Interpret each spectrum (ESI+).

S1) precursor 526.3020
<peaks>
1) (526.3020, 100) (precursor)
2) (171.0918, 72) (C11H11N2+)
3) (227.1548, 61) (C15H19N2+)
4) (215.1394, 42) (C10H19N2O3+)
5) (158.0841, 32) (C10H10N2+•)
6) (70.0646, 29) (C4H8N+)
7) (312.1713, 27) (C18H22N3O2+)
8) (181.0978, 25) (C9H13N2O2+)
9) (395.2292, 21) (C19H31N4O5+ (C9H9N lost))
10) (144.0807, 18) (C10H10N+)
11) (86.0964, 14) (C5H12N+)
12) (268.1458, 12) (C18H20O2+•)
13) (228.1590, 10)
14) (284.1762, 9) (C17H22N3O+)
15) (172.0953, 9)
16) (267.1497, 7) (C17H19N2O+)
17) (199.0867, 7) (C12H11N2O+)
18) (413.2181, 7) (C22H29N4O4+ (C6H11NO lost))
19) (255.1464, 6)
20) (130.0651, 6) (C9H8N+)
21) (116.0705, 6) (C5H10NO2+)
22) (239.1548, 6) (C16H19N2+)
23) (313.1745, 5)
24) (159.0909, 5) (C10H11N2+)
25) (210.1292, 4)
26) (396.2330, 4)
27) (110.0715, 4) (C5H8N3+)
28) (168.0818, 4)
</peaks>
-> Tentative composition C28H40N5O5+. (p = 0.66). RT = 6.4 min.
Structure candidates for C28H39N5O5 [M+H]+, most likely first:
- CC(C)CC1NC(C(=O)NCC(=O)N2CCCC2C(=O)NC(C(=O)O)C(C)C)Cc2c[nH]c3cccc1c23 (in silico) 0.11
- not listed 0.89

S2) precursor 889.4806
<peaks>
1) (383.2292, 100)
2) (889.4805, 86) (precursor)
3) (229.1550, 68) (C11H21N2O3+)
4) (286.1767, 29)
5) (217.1341, 22) (C13H17N2O+)
6) (384.2323, 21)
7) (263.1394, 21) (C14H19N2O3+)
8) (245.1287, 20) (C14H17N2O2+)
9) (155.0818, 11) (C7H11N2O2+)
10) (235.1448, 10) (C13H19N2O2+)
11) (70.0643, 10) (C4H8N+)
12) (230.1586, 8)
13) (360.1918, 8) (C19H26N3O4+)
14) (627.3496, 6) (C32H47N6O7+)
15) (399.2034, 6)
16) (337.2234, 5) (C17H29N4O3+)
17) (530.2979, 5) (C27H40N5O6+)
18) (136.0753, 4) (C8H10NO+)
19) (287.1794, 4)
20) (252.1340, 4) (C12H18N3O3+)
21) (270.1452, 4)
22) (365.2195, 4)
23) (246.1320, 3)
24) (218.1367, 3)
25) (264.1428, 3)
26) (261.1241, 3)
27) (628.3538, 2)
28) (120.0808, 2)
</peaks>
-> [M+H]+ of C46H64N8O10; a weak lead is CCC(C)C(NC(=O)C1CCCN1C(=O)CNC(=O)C1CCCN1C(=O)C(Cc1ccccc1)NC(=O)C1CCCN1C(=O)C(Cc1ccc(O)cc1)NC(=O)C(N)C(C)C)C(=O)O or something close to it. Likely class: Carboxylic acids and derivatives. (p = 0.51). RT = 6.5 min.
Structure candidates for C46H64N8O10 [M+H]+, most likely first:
- CCC(C)C(NC(=O)C1CCCN1C(=O)CNC(=O)C1CCCN1C(=O)C(Cc1ccccc1)NC(=O)C1CCCN1C(=O)C(Cc1ccc(O)cc1)NC(=O)C(N)C(C)C)C(=O)O 0.38
- not listed 0.62

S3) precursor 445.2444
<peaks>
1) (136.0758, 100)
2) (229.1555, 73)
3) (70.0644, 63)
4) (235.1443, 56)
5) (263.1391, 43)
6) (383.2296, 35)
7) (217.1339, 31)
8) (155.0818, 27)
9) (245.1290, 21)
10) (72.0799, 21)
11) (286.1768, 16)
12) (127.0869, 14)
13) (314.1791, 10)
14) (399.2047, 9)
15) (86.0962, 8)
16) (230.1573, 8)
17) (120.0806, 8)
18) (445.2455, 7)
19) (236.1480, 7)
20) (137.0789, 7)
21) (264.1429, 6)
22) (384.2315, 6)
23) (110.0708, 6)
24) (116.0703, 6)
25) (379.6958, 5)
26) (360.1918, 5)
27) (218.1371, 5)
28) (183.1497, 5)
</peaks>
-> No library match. Formula: undetermined. Low-mass fragments fit 155.0818 C7H11N2O2+, 136.0758 C8H10NO+, 127.0869 C6H11N2O+, 116.0703 C5H10NO2+, 110.0708 C5H8N3+, 86.0962 C5H12N+. RT = 6.5 min

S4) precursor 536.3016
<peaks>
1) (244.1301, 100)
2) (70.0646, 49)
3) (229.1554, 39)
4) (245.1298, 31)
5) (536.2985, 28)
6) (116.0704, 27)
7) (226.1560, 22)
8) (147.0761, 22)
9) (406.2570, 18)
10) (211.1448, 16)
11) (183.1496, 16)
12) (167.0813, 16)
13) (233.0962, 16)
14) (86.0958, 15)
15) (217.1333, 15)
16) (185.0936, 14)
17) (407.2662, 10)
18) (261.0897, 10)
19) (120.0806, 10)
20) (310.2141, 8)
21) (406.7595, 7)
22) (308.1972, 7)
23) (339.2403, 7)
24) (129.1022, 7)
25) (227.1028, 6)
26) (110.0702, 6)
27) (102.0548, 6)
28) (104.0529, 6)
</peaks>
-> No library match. Formula: undetermined. Low-mass fragments fit 167.0813 C8H11N2O2+, 147.0761 C5H11N2O3+, 129.1022 C6H13N2O+, 116.0704 C5H10NO2+, 102.0548 C4H8NO2+. RT = 6.7 min

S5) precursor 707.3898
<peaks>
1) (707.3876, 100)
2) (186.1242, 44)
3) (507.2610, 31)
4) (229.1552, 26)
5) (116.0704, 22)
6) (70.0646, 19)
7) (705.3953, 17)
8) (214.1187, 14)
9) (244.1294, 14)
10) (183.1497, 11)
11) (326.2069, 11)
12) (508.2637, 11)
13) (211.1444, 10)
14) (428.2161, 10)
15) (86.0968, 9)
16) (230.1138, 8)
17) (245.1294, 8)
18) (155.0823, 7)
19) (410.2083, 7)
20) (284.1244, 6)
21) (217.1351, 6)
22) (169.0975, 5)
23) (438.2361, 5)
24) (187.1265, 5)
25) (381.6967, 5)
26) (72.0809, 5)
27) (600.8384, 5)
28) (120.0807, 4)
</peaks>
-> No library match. Formula: undetermined. Low-mass fragments fit 169.0975 C8H13N2O2+, 116.0704 C5H10NO2+, 86.0968 C5H12N+, 72.0809 C4H10N+. RT = 6.7 min

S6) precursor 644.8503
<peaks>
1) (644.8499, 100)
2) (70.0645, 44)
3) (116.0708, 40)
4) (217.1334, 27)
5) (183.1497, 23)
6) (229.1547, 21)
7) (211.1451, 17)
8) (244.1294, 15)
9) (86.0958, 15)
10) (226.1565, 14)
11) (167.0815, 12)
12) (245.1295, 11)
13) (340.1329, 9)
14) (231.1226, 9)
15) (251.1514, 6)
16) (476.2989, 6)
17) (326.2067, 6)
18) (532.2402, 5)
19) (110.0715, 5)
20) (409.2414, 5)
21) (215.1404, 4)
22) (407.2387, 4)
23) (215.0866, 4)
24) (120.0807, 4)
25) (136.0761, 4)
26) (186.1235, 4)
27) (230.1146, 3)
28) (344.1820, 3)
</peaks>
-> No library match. Formula: undetermined. Low-mass fragments fit 167.0815 C8H11N2O2+, 136.0761 C8H10NO+, 116.0708 C5H10NO2+, 110.0715 C5H8N3+. RT = 6.7 min

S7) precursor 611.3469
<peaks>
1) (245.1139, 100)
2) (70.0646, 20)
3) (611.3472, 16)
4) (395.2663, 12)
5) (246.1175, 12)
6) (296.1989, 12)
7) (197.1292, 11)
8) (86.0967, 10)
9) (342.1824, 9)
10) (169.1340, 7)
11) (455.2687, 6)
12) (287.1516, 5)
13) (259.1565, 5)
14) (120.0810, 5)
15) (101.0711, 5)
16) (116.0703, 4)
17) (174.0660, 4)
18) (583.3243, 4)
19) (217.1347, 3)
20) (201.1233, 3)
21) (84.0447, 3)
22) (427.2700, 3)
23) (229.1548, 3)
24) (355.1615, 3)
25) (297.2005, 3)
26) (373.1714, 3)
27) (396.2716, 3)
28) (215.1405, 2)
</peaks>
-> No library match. Formula: undetermined. Low-mass fragments fit 169.1340 C9H17N2O+, 86.0967 C5H12N+. RT = 6.7 min

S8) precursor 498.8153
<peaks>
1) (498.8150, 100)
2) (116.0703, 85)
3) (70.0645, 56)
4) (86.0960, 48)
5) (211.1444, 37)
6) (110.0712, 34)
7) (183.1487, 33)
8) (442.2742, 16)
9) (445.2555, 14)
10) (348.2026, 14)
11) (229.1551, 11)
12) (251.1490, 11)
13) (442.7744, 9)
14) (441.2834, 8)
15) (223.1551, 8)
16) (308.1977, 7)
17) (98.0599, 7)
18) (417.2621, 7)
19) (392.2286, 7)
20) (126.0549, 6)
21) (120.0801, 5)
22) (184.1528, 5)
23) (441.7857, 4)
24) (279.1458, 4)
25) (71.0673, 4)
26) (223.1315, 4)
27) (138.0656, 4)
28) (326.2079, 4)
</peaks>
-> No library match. Formula: undetermined. Low-mass fragments fit 126.0549 C6H8NO2+, 116.0703 C5H10NO2+, 110.0712 C5H8N3+, 98.0599 C5H8NO+, 86.0960 C5H12N+. RT = 6.7 min

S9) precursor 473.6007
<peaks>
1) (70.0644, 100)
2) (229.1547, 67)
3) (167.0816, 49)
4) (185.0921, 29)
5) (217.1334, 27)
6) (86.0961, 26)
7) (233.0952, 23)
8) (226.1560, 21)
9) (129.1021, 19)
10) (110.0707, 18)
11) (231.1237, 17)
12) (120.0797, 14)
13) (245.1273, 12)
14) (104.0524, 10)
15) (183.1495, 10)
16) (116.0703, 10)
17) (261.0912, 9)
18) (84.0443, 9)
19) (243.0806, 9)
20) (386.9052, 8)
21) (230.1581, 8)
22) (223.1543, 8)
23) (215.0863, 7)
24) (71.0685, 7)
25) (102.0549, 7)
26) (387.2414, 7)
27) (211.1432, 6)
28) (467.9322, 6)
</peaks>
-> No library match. Formula: undetermined. Low-mass fragments fit 167.0816 C8H11N2O2+, 129.1021 C6H13N2O+, 116.0703 C5H10NO2+, 102.0549 C4H8NO2+, 86.0961 C5H12N+, 84.0443 C4H6NO+. RT = 6.7 min

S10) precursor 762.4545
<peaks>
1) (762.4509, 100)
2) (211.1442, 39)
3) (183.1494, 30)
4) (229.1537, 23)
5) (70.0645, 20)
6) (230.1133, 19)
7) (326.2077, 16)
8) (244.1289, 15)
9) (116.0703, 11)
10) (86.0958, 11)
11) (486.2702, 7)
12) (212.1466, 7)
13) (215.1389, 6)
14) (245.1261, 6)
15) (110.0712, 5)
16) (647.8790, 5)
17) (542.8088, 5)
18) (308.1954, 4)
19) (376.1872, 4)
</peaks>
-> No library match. Formula: undetermined. Low-mass fragments fit 116.0703 C5H10NO2+, 110.0712 C5H8N3+. RT = 6.7 min

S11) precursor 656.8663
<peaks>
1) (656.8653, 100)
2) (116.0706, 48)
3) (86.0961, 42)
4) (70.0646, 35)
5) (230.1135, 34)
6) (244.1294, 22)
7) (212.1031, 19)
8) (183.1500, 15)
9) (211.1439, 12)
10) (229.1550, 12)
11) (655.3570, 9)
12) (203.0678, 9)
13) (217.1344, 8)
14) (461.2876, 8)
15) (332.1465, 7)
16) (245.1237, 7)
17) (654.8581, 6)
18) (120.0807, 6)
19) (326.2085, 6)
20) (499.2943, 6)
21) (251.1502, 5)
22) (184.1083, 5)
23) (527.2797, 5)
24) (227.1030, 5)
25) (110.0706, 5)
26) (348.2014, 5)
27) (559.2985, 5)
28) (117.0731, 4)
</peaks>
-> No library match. Formula: undetermined. Low-mass fragments fit 116.0706 C5H10NO2+, 86.0961 C5H12N+. RT = 6.7 min

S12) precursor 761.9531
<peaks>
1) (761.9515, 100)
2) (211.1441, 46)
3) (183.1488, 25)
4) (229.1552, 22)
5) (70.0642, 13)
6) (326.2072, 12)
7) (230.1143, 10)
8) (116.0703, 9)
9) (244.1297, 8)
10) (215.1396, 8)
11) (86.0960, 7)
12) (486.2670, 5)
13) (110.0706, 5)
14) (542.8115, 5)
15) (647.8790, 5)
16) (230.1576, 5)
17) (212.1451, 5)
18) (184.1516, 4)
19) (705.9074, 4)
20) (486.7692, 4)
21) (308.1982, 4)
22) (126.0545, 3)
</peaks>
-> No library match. Formula: undetermined. Low-mass fragments fit 126.0545 C6H8NO2+, 116.0703 C5H10NO2+, 86.0960 C5H12N+. RT = 6.8 min

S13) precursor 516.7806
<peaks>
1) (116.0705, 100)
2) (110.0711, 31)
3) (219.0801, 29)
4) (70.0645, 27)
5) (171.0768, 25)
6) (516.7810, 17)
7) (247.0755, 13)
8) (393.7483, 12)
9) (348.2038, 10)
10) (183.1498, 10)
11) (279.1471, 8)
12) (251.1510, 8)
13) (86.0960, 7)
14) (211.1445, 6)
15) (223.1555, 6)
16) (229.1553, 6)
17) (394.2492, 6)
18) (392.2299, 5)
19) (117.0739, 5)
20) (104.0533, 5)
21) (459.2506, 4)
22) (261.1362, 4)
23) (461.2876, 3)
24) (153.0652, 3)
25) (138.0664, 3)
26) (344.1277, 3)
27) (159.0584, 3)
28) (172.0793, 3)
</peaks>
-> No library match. Formula: undetermined. Low-mass fragments fit 171.0768 C7H11N2O3+, 116.0705 C5H10NO2+, 110.0711 C5H8N3+, 86.0960 C5H12N+. RT = 6.8 min

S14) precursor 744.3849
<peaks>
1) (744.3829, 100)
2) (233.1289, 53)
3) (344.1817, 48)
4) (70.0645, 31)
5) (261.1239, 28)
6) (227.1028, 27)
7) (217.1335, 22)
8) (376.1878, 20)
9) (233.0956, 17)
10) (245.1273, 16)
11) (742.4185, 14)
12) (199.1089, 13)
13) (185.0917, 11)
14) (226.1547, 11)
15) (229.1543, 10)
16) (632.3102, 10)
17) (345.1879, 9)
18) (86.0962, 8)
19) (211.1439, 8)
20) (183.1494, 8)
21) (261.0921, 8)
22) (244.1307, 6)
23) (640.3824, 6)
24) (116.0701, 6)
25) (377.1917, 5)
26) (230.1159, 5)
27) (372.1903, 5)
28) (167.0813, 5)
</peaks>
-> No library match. Formula: undetermined. Low-mass fragments fit 167.0813 C8H11N2O2+, 86.0962 C5H12N+. RT = 6.8 min

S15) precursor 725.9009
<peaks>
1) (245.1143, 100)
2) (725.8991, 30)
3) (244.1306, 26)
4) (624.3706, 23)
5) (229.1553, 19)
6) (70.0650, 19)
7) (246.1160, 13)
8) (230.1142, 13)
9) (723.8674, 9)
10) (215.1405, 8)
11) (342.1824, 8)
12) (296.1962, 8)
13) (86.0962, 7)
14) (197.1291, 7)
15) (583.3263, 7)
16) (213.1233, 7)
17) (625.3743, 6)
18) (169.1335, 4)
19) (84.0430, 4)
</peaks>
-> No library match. Formula: undetermined. Low-mass fragments fit 86.0962 C5H12N+, 70.0650 C4H8N+. RT = 6.8 min

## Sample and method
Organism or sample type: Burkholderia
MS platform: impact
Preparation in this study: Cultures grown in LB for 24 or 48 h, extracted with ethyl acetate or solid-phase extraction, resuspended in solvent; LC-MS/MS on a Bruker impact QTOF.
Extract: solid-phase extraction
Medium: LB
Strain: Burkholderia dolosa AU0645
Time: 24 h
Study: Burkholderia trimethoprim LB
Repository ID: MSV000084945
